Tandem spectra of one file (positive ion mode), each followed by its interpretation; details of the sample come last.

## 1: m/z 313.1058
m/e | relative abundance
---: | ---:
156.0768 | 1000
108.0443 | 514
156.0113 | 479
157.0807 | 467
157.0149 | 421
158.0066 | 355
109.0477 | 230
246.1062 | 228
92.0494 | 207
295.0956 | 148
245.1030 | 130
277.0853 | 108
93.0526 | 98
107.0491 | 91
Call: Tentative composition C18H17O5+. This scan alone may not settle the call. Retention time: 3.1 min.

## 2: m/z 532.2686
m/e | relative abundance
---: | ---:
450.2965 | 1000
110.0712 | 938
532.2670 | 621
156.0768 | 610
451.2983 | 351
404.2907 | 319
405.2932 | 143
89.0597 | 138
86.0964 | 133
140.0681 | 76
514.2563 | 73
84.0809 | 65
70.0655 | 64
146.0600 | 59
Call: Small ions: 89.0597 C4H9O2+, 86.0964 C5H12N+, 84.0809 C5H10N+, 70.0655 C4H8N+. Retention time: 3.1 min.

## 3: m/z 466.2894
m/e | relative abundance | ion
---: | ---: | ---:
466.2902 | 1000 | C24H40N3O6+ precursor
110.0711 | 414 | C5H8N3+
420.2859 | 238 | C23H38N3O4+ (CH2O2 lost)
156.0765 | 216 | C6H10N3O2+
87.0441 | 181 | C4H7O2+
98.9841 | 99 | 
421.2885 | 92 | 
140.0681 | 65 | 
95.0854 | 54 | C7H11+
95.0600 | 52 | C5H7N2+
93.0698 | 49 | C7H9+
121.1010 | 48 | C9H13+
84.0809 | 42 | C5H10N+
173.0209 | 30 | 
Call: Tentative composition C24H40N3O6+. Estimated probability 0.64. Retention time: 3.3 min.

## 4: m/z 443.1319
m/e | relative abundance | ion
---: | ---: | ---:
248.0652 | 1000 | C11H13NaO5+•
177.0546 | 609 | C10H9O3+
443.1313 | 398 | C21H24NaO9+ precursor
267.1695 | 211 | 
249.0696 | 162 | 
145.0285 | 116 | C9H5O2+
72.0810 | 97 | 
250.1439 | 90 | 
118.0862 | 77 | 
70.0654 | 62 | 
178.0581 | 57 | 
233.0421 | 55 | C10H10NaO5+
86.0965 | 51 | 
84.0809 | 30 | 
Call: C21H24NaO9+; most likely C21H24O9 as [M+Na]+. No structure assigned. This scan alone may not settle the call. Estimated probability 0.82. Retention time: 3.0 min.

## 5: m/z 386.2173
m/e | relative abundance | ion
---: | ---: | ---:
333.1691 | 1000 | C19H25O5+ (2 H2O + NH3 lost)
351.1797 | 543 | C19H27O6+ (H2O + NH3 lost)
315.1575 | 427 | C19H23O4+ (H9NO3 lost)
235.0952 | 344 | 
151.1117 | 299 | C10H15O+
121.1013 | 290 | C9H13+
95.0854 | 280 | C7H11+
137.0595 | 273 | C8H9O2+
81.0699 | 272 | C6H9+
109.1009 | 234 | C8H13+
93.0697 | 225 | C7H9+
303.1587 | 224 | C18H23O4+ (CH9NO3 lost)
287.1637 | 214 | C18H23O3+ (CH9NO4 lost)
149.0961 | 207 | C10H13O+
Call: Tentative composition C19H32NO7+. Estimated probability 0.57. Retention time: 3.4 min.

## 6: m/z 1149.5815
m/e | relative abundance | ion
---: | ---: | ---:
145.0494 | 1000 | 
97.0285 | 864 | C5H5O2+
205.0705 | 854 | 
85.0285 | 849 | C4H5O2+
127.0388 | 816 | C6H7O3+
141.0181 | 674 | 
109.0284 | 602 | C6H5O2+
439.3567 | 343 | 
421.3457 | 334 | 
175.0600 | 222 | 
69.0338 | 220 | C4H5O+
109.1012 | 208 | C8H13+
219.0502 | 205 | 
187.0601 | 181 | 
Call: Tentative composition C54H82N10NaO16+. This ion alone may not settle the call. Estimated probability 0.62. Retention time: 3.2 min.

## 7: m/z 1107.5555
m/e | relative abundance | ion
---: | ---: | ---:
421.3474 | 1000 | C30H45O+
141.0182 | 771 | C6H5O4+
85.0285 | 709 | C4H5O2+
439.3572 | 694 | C30H47O2+
97.0282 | 556 | C5H5O2+
127.0388 | 438 | C6H7O3+
163.0595 | 430 | C6H11O5+
109.1010 | 375 | C8H13+
145.0495 | 375 | C6H9O4+
149.1322 | 352 | C11H17+
95.0855 | 289 | C7H11+
91.0388 | 277 | C3H7O3+
203.1791 | 272 | C15H23+
189.1636 | 265 | C14H21+
Call: [M+H]+ of C53H86O24; a weak lead is CC1(C)CC2C3=CCC4C5(C)CCC(OC6OC(C(=O)O)C(O)C(O)C6OC6OC(CO)C(O)C(O)C6OC6OC(CO)C(O)C(O)C6O)C(C)(CO)C5CCC4(C)C3(C)CCC2(C)C(OC2OCC(O)C(O)C2O)C1O or something close to it. Estimated probability 0.53. Retention time: 2.9 min.
Chance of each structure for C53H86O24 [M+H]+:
Soyasaponin A2, CC1(C)CC2C3=CCC4C5(C)CCC(OC6OC(C(=O)O)C(O)C(O)C6OC6OC(CO)C(O)C(O)C6O)C(C)(CO)C5CCC4(C)C3(C)CCC2(C)C(OC2OCC(O)C(OC3OC(CO)C(O)C(O)C3O)C2O)C1O, p=0.30
CC1(C)CC2C3=CCC4C5(C)CCC(OC6OC(C(=O)O)C(O)C(O)C6OC6OC(CO)C(O)C(O)C6O)C(C)(CO)C5CCC4(C)C3(C)CCC2(C)C(OC2OCC(O)C(O)C2OC2OC(CO)C(O)C(O)C2O)C1O, p=0.12
CC1(C)CC2C3=CCC4C5(C)CCC(OC6OC(C(=O)O)C(O)C(O)C6OC6OC(CO)C(O)C(O)C6OC6OC(CO)C(O)C(O)C6O)C(C)(CO)C5CCC4(C)C3(C)CCC2(C)C(OC2OCC(O)C(O)C2O)C1O, p=0.06
CC1(C)CC(O)C2(CO)C(O)CC3(C)C(=CCC4C5(C)CCC(OC6OC(C(=O)O)C(O)C(OC7OCC(O)C(O)C7OC7OC(CO)C(O)C(O)C7O)C6OC6OC(CO)C(O)C(O)C6O)C(C)(C)C5CCC43C)C2C1, p=0.06
none of these, p=0.46

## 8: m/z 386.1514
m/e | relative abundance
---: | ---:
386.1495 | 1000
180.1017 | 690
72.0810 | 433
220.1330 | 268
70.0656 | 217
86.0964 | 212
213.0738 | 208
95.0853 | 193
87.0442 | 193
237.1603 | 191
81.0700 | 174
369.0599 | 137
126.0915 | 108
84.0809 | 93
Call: Small ions: 95.0853 C7H11+, 87.0442 C4H7O2+, 86.0964 C5H12N+, 84.0809 C5H10N+, 81.0700 C6H9+, 72.0810 C4H10N+, 70.0656 C4H8N+. Possible markers: 86.0964 (leucine or isoleucine immonium), 70.0656 (proline immonium). Retention time: 2.9 min.

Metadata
Species: Mus musculus
Instrument: Q Exactive
Preparation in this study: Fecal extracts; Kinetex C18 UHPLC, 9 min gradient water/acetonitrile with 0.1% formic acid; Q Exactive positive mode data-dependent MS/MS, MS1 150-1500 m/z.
Method: C18 UHPLC, Q Exactive, positive mode
Strain: C57BL/6N
Material: feces
Project: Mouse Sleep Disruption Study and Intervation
